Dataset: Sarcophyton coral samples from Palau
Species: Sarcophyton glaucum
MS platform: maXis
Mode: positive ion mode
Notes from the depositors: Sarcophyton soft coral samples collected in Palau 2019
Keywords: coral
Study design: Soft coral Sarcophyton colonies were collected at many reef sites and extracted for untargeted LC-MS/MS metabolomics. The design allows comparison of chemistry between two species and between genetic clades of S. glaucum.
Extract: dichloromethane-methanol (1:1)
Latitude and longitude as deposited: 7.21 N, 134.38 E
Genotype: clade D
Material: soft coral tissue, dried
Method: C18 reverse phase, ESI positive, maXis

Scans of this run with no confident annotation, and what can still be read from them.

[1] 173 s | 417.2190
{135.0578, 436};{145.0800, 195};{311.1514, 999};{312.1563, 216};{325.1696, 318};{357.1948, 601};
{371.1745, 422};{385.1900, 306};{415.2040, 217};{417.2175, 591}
Not annotated.

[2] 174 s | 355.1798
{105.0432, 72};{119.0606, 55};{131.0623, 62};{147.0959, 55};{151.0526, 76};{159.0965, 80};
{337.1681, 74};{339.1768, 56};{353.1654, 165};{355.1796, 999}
Precursor loses H2O to 337.1681. Low-mass fragments fit 119.0606 C7H7N2+.

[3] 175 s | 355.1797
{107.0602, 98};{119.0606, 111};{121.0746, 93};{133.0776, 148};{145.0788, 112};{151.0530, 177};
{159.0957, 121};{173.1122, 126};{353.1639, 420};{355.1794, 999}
Low-mass fragments fit 119.0606 C7H7N2+, 107.0602 C6H7N2+.
